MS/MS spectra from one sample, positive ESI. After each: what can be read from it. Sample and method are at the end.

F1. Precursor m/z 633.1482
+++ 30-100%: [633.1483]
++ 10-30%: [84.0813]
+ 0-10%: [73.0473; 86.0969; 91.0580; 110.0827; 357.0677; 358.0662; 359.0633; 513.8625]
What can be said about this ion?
Small ions: 86.0969 C5H12N+, 84.0813 C5H10N+. No confident formula. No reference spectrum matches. RT 2676 s.

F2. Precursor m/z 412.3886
+++ 30-100%: [296.2943 [C19H38NO+ loss of C5H12N2O]; 341.3521 [C21H45N2O+ loss of C3H5NO]]
++ 10-30%: [129.1022 [C6H13N2O+]]
+ 0-10%: [130.1590 [C8H20N+]; 297.2978; 342.3553]
What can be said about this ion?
Best ion formula, uncertain: C24H50N3O2+. RT 2682 s.

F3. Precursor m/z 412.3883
+++ 30-100%: [296.2943 [C19H38NO+ loss of C5H12N2O]; 341.3521 [C21H45N2O+ loss of C3H5NO]]
++ 10-30%: [129.1022 [C6H13N2O+]; 130.1590 [C8H20N+]]
+ 0-10%: [174.1600; 297.2976; 342.3553]
What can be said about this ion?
Best ion formula, uncertain: C24H50N3O2+. RT 2680 s.

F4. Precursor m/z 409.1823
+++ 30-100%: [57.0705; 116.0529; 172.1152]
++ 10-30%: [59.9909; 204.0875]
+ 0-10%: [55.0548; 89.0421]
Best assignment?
Small ions: 57.0705 C4H9+, 55.0548 C4H7+. No confident formula. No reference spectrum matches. RT 2675 s.

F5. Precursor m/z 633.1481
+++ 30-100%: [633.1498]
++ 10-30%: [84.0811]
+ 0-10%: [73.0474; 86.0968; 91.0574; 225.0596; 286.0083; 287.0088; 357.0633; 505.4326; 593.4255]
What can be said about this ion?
Small ions: 86.0968 C5H12N+, 84.0811 C5H10N+. No confident formula. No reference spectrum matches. RT 2678 s.

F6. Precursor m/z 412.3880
+++ 30-100%: [296.2943 [C19H38NO+ loss of C5H12N2O]; 341.3521 [C21H45N2O+ loss of C3H5NO]]
++ 10-30%: [129.1022 [C6H13N2O+]; 130.1590 [C8H20N+]]
+ 0-10%: [174.1599; 297.2981; 342.3554]
Identity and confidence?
Best ion formula, uncertain: C24H50N3O2+. RT 2681 s.

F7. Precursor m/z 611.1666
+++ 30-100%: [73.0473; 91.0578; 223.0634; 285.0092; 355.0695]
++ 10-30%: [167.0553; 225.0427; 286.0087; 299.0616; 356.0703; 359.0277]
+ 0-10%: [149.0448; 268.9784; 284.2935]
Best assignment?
Reads as siloxane background ion. RT 2676 s.

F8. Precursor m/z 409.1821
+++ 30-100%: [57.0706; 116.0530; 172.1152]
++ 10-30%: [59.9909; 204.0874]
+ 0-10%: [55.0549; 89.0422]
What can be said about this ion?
Small ions: 57.0706 C4H9+, 55.0549 C4H7+. No confident formula. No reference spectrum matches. RT 2679 s.

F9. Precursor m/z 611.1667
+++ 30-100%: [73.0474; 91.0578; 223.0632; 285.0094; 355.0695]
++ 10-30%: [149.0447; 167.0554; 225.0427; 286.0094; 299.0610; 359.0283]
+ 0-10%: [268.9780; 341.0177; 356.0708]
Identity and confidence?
Reads as siloxane background ion. RT 2674 s.

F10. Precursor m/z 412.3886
+++ 30-100%: [296.2945 [C19H38NO+ loss of C5H12N2O]; 341.3522 [C21H45N2O+ loss of C3H5NO]]
++ 10-30%: [129.1023 [C6H13N2O+]]
+ 0-10%: [86.0970; 130.1590 [C8H20N+]; 174.1601; 297.2981; 342.3558]
Annotation?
Best ion formula, uncertain: C24H50N3O2+. RT 2683 s.

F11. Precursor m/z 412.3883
+++ 30-100%: [296.2943 [C19H38NO+ loss of C5H12N2O]; 341.3522 [C21H45N2O+ loss of C3H5NO]]
++ 10-30%: [129.1022 [C6H13N2O+]; 130.1590 [C8H20N+]]
+ 0-10%: [86.0969; 174.1601; 297.2971; 342.3555]
What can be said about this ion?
Best ion formula, uncertain: C24H50N3O2+. RT 2679 s.

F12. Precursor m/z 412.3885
+++ 30-100%: [296.2943 [C19H38NO+ loss of C5H12N2O]; 341.3521 [C21H45N2O+ loss of C3H5NO]]
++ 10-30%: [129.1022 [C6H13N2O+]; 130.1590 [C8H20N+]]
+ 0-10%: [174.1600 [C8H20N3O+]; 297.2974; 342.3559]
Annotation?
Best ion formula, uncertain: C24H50N3O2+. RT 2679 s.

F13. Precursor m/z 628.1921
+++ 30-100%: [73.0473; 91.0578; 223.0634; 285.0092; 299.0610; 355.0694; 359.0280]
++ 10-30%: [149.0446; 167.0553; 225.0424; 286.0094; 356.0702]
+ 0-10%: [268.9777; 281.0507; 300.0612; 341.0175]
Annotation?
Reads as siloxane background ion. RT 2678 s.

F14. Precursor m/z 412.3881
+++ 30-100%: [296.2944 [C19H38NO+ loss of C5H12N2O]; 341.3522 [C21H45N2O+ loss of C3H5NO]]
++ 10-30%: [129.1023 [C6H13N2O+]; 130.1591 [C8H20N+]]
+ 0-10%: [174.1601; 297.2976; 342.3559]
Annotation?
Best ion formula, uncertain: C24H50N3O2+. RT 2681 s.

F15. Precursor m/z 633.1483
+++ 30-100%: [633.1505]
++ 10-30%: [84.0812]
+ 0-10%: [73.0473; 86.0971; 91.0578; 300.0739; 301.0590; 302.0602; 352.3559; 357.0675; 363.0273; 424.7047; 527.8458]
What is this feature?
Small ions: 86.0971 C5H12N+, 84.0812 C5H10N+. No confident formula. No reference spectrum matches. RT 2682 s.

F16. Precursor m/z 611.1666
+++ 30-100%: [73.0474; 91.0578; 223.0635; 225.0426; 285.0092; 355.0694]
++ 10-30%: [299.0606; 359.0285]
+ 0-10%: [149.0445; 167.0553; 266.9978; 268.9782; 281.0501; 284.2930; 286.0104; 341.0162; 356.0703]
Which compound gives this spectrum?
Reads as siloxane background ion. RT 2675 s.

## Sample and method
Source given for the study: environmental samples
Method: carboxylic derivatization
Project: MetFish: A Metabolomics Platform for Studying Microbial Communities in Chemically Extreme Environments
